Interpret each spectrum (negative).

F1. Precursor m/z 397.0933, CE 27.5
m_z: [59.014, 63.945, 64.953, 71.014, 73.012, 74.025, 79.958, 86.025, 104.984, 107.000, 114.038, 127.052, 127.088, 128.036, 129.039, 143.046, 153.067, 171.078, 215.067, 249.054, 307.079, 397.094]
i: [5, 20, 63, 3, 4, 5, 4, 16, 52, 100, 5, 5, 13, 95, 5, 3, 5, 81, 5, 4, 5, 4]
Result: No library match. No confident formula. Low-mass fragments fit 171.078 C7H11N2O3-, 128.036 C5H6NO3-, 127.088 C6H11N2O-, 86.025 C3H4NO2-.

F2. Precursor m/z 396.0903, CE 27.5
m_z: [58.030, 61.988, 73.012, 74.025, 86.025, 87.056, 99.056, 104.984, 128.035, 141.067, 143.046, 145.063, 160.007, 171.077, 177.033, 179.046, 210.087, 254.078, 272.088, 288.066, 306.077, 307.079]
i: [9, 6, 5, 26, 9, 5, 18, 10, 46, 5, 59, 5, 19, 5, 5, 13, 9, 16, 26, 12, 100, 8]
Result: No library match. Ranked ion formulas (unconfirmed): C13H22N3O7S2-, score 0.57; C16H19ClN5O3S-, score 0.09. If right, neutral C13H23N3O7S2, [M-H]-. Under C13H22N3O7S2-: fragment formulas: 306.077 C10H16N3O6S-, 288.066 C10H14N3O5S-, 272.088 C10H14N3O6-, 254.078 C10H12N3O5-, 179.046 C8H7N2O3-, 171.077 C7H11N2O3-, 160.007 C5H6NO3S-, 145.063 C5H9N2O3-, 143.046 C5H7N2O3-, 141.067 C6H9N2O2-, 128.035 C5H6NO3-, 99.056 C4H7N2O-, 87.056 C3H7N2O-, 86.025 C3H4NO2-, 74.025 C2H4NO2-, 73.012 C3H5S-, 58.030 C2H4NO-.

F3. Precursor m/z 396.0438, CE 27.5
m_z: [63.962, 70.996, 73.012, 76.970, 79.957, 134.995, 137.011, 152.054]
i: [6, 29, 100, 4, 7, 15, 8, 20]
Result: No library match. Ranked ion formulas (unconfirmed): C13H18NO9S2-, score 0.08.

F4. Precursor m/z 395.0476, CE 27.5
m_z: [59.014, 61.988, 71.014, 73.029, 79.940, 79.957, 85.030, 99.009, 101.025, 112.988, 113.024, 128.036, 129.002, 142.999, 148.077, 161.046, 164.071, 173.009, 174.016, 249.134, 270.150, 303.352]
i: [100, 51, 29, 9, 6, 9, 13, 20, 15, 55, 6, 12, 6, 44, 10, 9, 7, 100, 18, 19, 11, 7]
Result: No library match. No confident formula. Low-mass fragments fit 173.009 C6H5O6-, 161.046 C6H9O5-, 148.077 C9H10NO-, 142.999 C5H3O5-, 128.036 C5H6NO3-, 113.024 C5H5O3-, 101.025 C4H5O3-, 99.009 C4H3O3-, 85.030 C4H5O2-, 73.029 C3H5O2-, 71.014 C3H3O2-, 59.014 C2H3O2-.

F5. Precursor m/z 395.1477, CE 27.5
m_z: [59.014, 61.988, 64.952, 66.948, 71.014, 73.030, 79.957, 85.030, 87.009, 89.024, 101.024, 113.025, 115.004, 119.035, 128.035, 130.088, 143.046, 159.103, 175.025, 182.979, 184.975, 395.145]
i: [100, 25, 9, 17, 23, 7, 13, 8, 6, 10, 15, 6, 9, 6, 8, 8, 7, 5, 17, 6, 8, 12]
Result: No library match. No confident formula. Low-mass fragments fit 159.103 C8H15O3-, 143.046 C5H7N2O3-, 130.088 C6H12NO2-, 128.035 C5H6NO3-, 119.035 C4H7O4-, 115.004 C4H3O4-, 113.025 C5H5O3-, 101.024 C4H5O3-, 89.024 C3H5O3-, 87.009 C3H3O3-, 85.030 C4H5O2-, 73.030 C3H5O2-, 71.014 C3H3O2-, 59.014 C2H3O2-.

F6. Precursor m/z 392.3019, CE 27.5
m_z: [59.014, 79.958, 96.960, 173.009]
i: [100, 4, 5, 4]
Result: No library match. Ranked ion formulas (unconfirmed): C20H42NO6-, score 0.84. Low-mass fragments fit 59.014 C2H3O2-.

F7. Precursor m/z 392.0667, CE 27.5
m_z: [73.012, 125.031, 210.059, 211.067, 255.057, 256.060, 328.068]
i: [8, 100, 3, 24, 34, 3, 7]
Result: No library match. No confident formula.

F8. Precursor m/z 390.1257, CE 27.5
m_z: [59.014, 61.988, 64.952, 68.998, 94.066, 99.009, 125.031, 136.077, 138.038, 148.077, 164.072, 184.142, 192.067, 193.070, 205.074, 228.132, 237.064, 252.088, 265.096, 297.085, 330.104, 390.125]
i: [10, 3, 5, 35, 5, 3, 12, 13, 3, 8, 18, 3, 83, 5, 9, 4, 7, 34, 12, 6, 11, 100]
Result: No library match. No confident formula. Neutral losses: C2H4O2 to 330.104. Low-mass fragments fit 136.077 C8H10NO-, 94.066 C6H8N-, 59.014 C2H3O2-.

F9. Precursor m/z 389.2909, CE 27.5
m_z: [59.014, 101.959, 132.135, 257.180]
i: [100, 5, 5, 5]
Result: Ion C21H41O6-, likely [M-H]- of C21H42O6; structure open.
Fragment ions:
59.014 C2H3O2-

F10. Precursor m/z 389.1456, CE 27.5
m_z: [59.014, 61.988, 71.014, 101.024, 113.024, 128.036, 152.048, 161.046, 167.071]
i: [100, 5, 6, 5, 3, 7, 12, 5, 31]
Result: [M+CH3COO]- of C15H22O8; a weak lead is COc1cc(CCO)ccc1OC1OC(CO)C(O)C(O)C1O or something close to it. Class: Organooxygen compounds.
Fragment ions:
59.014 C2H3O2-
71.014 C3H3O2-
101.024 C4H5O3-
152.048 C8H8O3-•
161.046 C6H9O5-
167.071 C9H11O3-
Ranked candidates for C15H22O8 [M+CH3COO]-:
COc1cc(CCO)ccc1OC1OC(CO)C(O)C(O)C1O (60%)
none of these (40%)

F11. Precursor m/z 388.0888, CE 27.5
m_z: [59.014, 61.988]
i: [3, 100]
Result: Tentative composition C15H18NO11-.

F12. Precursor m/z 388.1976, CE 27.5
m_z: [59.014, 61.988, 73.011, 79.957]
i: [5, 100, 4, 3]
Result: Tentative composition C18H30NO8-.
Fragment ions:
59.014 C2H3O2-

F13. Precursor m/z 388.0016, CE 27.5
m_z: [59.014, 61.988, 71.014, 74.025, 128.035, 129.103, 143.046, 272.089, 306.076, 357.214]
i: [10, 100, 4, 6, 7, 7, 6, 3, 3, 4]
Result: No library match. No confident formula. Low-mass fragments fit 143.046 C5H7N2O3-, 129.103 C6H13N2O-, 128.035 C5H6NO3-, 74.025 C2H4NO2-, 59.014 C2H3O2-.

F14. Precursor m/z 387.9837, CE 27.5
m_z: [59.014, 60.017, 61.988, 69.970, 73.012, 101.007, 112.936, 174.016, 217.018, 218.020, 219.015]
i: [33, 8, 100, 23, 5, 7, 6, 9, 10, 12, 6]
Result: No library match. Ranked ion formulas (unconfirmed): C13H11ClN3O5S2-, score 0.21. Low-mass fragments fit 59.014 C2H3O2-.

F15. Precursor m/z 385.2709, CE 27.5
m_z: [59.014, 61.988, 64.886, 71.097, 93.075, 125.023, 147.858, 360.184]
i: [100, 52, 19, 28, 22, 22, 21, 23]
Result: Tentative composition C20H37N2O5-.
Fragment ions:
59.014 C2H3O2-

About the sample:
Source given for the study: Allium macrostemon
Mass spectrometer: Q Exactive
Dataset: Reference metabolome of Allium macrostemon, several tissues, redundant spectra removed
